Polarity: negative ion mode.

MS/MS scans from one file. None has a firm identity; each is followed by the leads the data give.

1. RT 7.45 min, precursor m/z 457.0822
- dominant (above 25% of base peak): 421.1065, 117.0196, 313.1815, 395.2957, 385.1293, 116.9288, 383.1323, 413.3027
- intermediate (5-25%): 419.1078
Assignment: Neutral losses: HCl to 421.1065. Small ions: 117.0196 C4H5O4-.

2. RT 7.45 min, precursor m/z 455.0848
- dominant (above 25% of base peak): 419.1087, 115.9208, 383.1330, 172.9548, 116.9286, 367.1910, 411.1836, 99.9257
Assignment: Likely inorganic or metal-containing ion. This scan alone may not settle the call. Confidence 0.78.

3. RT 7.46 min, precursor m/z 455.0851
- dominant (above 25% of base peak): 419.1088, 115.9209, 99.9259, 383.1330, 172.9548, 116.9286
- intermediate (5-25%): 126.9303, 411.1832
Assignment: Likely inorganic or metal-containing ion. This scan alone may not settle the call. Confidence 0.78.

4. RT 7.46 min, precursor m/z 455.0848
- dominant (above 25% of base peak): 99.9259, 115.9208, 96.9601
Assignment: Likely inorganic or metal-containing ion. This scan alone may not settle the call. Confidence 0.78.

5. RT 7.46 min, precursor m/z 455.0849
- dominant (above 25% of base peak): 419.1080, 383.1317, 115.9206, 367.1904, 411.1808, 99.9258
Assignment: Likely inorganic or metal-containing ion. This scan alone may not settle the call. Confidence 0.78.

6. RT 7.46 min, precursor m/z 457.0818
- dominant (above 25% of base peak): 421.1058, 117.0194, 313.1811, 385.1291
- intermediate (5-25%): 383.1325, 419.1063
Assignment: Neutral losses: HCl to 421.1058. Small ions: 117.0194 C4H5O4-.

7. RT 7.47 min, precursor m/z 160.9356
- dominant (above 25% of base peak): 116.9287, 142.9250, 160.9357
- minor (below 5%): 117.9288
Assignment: Likely inorganic or metal-containing ion. Confidence 0.80.

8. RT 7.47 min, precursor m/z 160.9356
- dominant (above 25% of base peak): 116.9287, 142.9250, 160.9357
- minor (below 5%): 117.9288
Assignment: Likely inorganic or metal-containing ion. Confidence 0.80.

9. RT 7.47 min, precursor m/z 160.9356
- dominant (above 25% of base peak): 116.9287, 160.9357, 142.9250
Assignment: Likely inorganic or metal-containing ion. Confidence 0.80.

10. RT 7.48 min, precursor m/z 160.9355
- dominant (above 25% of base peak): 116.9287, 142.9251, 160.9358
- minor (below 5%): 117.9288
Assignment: Likely inorganic or metal-containing ion. Confidence 0.80.

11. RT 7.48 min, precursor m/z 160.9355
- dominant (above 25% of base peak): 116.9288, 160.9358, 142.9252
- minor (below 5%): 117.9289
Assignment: Likely inorganic or metal-containing ion. Confidence 0.80.

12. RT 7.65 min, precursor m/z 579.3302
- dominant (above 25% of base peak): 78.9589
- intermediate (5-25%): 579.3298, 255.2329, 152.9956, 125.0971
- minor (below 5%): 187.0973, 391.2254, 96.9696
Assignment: Probably PA 25:1;O2, C28H53O10P, as [M-H]-. Confidence 0.87.
Peak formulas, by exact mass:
  78.9589 O3P-
  125.0971 C8H13O-
  152.9956 C3H6O5P-
  255.2329 C16H31O2-
  579.3298 precursor

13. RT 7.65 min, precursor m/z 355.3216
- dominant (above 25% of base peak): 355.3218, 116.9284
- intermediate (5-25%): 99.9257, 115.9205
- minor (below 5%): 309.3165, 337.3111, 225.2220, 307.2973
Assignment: Best ion formula, uncertain: C22H43O3-.

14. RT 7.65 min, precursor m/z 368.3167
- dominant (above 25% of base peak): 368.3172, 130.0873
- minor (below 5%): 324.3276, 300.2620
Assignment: [M-H]- of C22H43NO3; a weak lead is Leu-C16:0, CCCCCCCCCCCCCCCC(=O)NC(CC(C)C)C(=O)O or something close to it. Likely class: Carboxylic acids and derivatives. Confidence 0.51.
Peak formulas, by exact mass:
  130.0873 C6H12NO2-
  324.3276 C21H42NO- loss of CO2
  368.3172 precursor
Candidates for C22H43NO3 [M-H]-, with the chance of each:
  51% Leu-C16:0, CCCCCCCCCCCCCCCC(=O)NC(CC(C)C)C(=O)O
  14% N-Palmitoyl isoleucine, CCCCCCCCCCCCCCCC(=O)NC(C(=O)O)C(C)CC
  9% 6-(hexadecanoylamino)hexanoic acid, CCCCCCCCCCCCCCCC(=O)NCCCCCC(=O)O
  4% 2-(hexadecanoylamino)hexanoic acid, CCCCCCCCCCCCCCCC(=O)NC(CCCC)C(=O)O
  22% not listed

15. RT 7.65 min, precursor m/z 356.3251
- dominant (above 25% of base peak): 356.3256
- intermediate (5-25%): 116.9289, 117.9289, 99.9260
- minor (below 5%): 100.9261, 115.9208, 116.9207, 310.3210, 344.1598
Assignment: Best ion formula, uncertain: C22H43O3-. The selected precursor is its M+1 isotope peak.

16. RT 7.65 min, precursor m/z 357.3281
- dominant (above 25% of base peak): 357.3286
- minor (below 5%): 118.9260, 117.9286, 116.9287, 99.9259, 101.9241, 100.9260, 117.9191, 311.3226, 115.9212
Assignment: Best ion formula, uncertain: C22H43O3-. The selected precursor is its M+2 isotope peak.

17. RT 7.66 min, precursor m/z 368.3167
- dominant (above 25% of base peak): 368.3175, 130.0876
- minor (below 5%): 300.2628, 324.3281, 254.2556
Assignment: [M-H]- of C22H43NO3; a weak lead is Leu-C16:0, CCCCCCCCCCCCCCCC(=O)NC(CC(C)C)C(=O)O or something close to it. Likely class: Carboxylic acids and derivatives. Confidence 0.51.
Peak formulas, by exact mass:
  130.0876 C6H12NO2-
  324.3281 C21H42NO- loss of CO2
  368.3175 precursor
Candidates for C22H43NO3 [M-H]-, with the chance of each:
  51% Leu-C16:0, CCCCCCCCCCCCCCCC(=O)NC(CC(C)C)C(=O)O
  14% N-Palmitoyl isoleucine, CCCCCCCCCCCCCCCC(=O)NC(C(=O)O)C(C)CC
  9% 6-(hexadecanoylamino)hexanoic acid, CCCCCCCCCCCCCCCC(=O)NCCCCCC(=O)O
  4% 2-(hexadecanoylamino)hexanoic acid, CCCCCCCCCCCCCCCC(=O)NC(CCCC)C(=O)O
  22% not listed

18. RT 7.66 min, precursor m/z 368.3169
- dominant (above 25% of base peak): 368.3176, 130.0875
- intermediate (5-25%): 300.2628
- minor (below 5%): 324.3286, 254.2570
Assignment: [M-H]- of C22H43NO3; a weak lead is Leu-C16:0, CCCCCCCCCCCCCCCC(=O)NC(CC(C)C)C(=O)O or something close to it. Likely class: Carboxylic acids and derivatives. Confidence 0.51.
Peak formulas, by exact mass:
  130.0875 C6H12NO2-
  368.3176 precursor
Candidates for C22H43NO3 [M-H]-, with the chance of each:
  51% Leu-C16:0, CCCCCCCCCCCCCCCC(=O)NC(CC(C)C)C(=O)O
  14% N-Palmitoyl isoleucine, CCCCCCCCCCCCCCCC(=O)NC(C(=O)O)C(C)CC
  9% 6-(hexadecanoylamino)hexanoic acid, CCCCCCCCCCCCCCCC(=O)NCCCCCC(=O)O
  4% 2-(hexadecanoylamino)hexanoic acid, CCCCCCCCCCCCCCCC(=O)NC(CCCC)C(=O)O
  22% not listed

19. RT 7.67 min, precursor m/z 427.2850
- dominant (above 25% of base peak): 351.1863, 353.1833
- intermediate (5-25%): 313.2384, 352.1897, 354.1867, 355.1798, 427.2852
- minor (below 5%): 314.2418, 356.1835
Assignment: Ion formula C27H39O4-; adduct and structure open. This scan alone may not settle the call. Much of the strong signal is not assigned to this ion.

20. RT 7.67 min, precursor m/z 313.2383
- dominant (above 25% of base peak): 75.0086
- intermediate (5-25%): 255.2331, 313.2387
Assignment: [M-H]- of C18H34O4; a weak lead is 2-hexadecanoyloxyacetic acid, CCCCCCCCCCCCCCCC(=O)OCC(=O)O or something close to it. Confidence 0.51.
Peak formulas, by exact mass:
  75.0086 C2H3O3-
  255.2331 C16H31O2- loss of C2H2O2
  313.2387 precursor
Candidates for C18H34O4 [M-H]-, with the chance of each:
  51% 2-hexadecanoyloxyacetic acid, CCCCCCCCCCCCCCCC(=O)OCC(=O)O
  49% not listed

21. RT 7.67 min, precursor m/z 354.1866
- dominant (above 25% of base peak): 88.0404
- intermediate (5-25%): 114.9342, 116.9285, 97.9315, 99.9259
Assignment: Small ions: 88.0404 C3H6NO2-.

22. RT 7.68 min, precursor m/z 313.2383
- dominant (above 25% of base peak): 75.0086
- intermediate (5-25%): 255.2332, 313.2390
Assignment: [M-H]- of C18H34O4; a weak lead is 2-hexadecanoyloxyacetic acid, CCCCCCCCCCCCCCCC(=O)OCC(=O)O or something close to it. Confidence 0.51.
Peak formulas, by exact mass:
  75.0086 C2H3O3-
  255.2332 C16H31O2- loss of C2H2O2
  313.2390 precursor
Candidates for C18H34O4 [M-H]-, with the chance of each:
  51% 2-hexadecanoyloxyacetic acid, CCCCCCCCCCCCCCCC(=O)OCC(=O)O
  49% not listed

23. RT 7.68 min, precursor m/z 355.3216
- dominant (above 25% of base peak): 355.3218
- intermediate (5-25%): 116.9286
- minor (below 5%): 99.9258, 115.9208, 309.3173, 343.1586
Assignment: Best ion formula, uncertain: C22H43O3-.

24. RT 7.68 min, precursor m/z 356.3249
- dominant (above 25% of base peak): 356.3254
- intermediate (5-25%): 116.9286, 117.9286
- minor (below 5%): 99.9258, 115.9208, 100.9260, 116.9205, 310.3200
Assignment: Best ion formula, uncertain: C22H43O3-. The selected precursor is its M+1 isotope peak.

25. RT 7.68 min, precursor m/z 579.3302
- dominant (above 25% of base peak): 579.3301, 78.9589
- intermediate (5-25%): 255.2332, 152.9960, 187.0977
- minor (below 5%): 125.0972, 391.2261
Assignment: Probably PA 25:1;O2, C28H53O10P, as [M-H]-. Confidence 0.87.
Peak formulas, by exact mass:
  78.9589 O3P-
  152.9960 C3H6O5P-
  187.0977 C9H15O4-
  255.2332 C16H31O2-
  579.3301 precursor

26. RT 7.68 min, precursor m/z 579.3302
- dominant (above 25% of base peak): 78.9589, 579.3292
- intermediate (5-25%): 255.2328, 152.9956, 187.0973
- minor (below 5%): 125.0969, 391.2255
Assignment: Probably PA 25:1;O2, C28H53O10P, as [M-H]-. Confidence 0.87.
Peak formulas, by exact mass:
  78.9589 O3P-
  152.9956 C3H6O5P-
  187.0973 C9H15O4-
  255.2328 C16H31O2-
  579.3292 precursor

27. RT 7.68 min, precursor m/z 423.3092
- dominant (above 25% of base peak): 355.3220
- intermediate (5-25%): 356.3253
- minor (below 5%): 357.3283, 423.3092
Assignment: Ion C23H44NaO5-, likely [M-H+HCOONa]- of C22H44O3; structure open. Likely class: Fatty Acyls. Another ion of the same compound would help confirm this. Confidence 0.87.
Peak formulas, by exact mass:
  355.3220 C22H43O3- loss of CHNaO2
  423.3092 precursor

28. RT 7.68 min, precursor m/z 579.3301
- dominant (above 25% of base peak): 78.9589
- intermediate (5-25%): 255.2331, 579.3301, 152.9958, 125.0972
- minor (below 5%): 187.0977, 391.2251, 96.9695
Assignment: Probably PA 25:1;O2, C28H53O10P, as [M-H]-. Confidence 0.87.
Peak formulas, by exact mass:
  78.9589 O3P-
  125.0972 C8H13O-
  152.9958 C3H6O5P-
  255.2331 C16H31O2-
  579.3301 precursor

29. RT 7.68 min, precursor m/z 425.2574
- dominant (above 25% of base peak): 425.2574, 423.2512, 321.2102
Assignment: Ion formula C20H41O7S-; adduct and structure open. This scan alone may not settle the call.

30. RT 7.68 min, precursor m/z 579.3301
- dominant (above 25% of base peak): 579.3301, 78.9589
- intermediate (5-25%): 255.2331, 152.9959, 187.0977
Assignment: Probably PA 25:1;O2, C28H53O10P, as [M-H]-. Confidence 0.87.
Peak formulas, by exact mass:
  78.9589 O3P-
  152.9959 C3H6O5P-
  187.0977 C9H15O4-
  255.2331 C16H31O2-
  579.3301 precursor

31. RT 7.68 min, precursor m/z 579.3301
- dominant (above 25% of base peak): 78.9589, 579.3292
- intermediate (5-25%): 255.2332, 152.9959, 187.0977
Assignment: Probably PA 25:1;O2, C28H53O10P, as [M-H]-. Confidence 0.87.
Peak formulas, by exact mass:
  78.9589 O3P-
  152.9959 C3H6O5P-
  187.0977 C9H15O4-
  255.2332 C16H31O2-
  579.3292 precursor

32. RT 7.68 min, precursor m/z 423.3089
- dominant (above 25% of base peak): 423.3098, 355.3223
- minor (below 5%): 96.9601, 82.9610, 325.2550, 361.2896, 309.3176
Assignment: Ion C23H44NaO5-, likely [M-H+HCOONa]- of C22H44O3; structure open. Likely class: Fatty Acyls. Another ion of the same compound would help confirm this. Confidence 0.85.
Peak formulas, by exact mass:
  355.3223 C22H43O3- loss of CHNaO2
  423.3098 precursor

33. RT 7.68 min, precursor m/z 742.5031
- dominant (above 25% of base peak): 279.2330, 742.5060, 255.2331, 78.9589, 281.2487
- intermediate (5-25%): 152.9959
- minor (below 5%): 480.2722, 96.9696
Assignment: Best ion formula, uncertain: C40H73NO9P-. Likely class: Glycerophospholipids. Confidence 0.72.
Peak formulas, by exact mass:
  78.9589 O3P-
  152.9959 C3H6O5P-
  255.2331 C16H31O2-
  279.2330 C18H31O2-
  281.2487 C18H33O2-
  480.2722 C22H43NO8P-
  742.5060 precursor

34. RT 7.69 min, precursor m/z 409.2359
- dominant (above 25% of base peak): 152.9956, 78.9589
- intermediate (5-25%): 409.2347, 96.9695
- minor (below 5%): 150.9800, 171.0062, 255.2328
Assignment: Probably LPA 16:0, C19H39O7P, as [M-H]-. Confidence 0.84.
Peak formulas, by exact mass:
  78.9589 O3P-
  96.9695 H2O4P-
  152.9956 C3H6O5P-
  409.2347 precursor
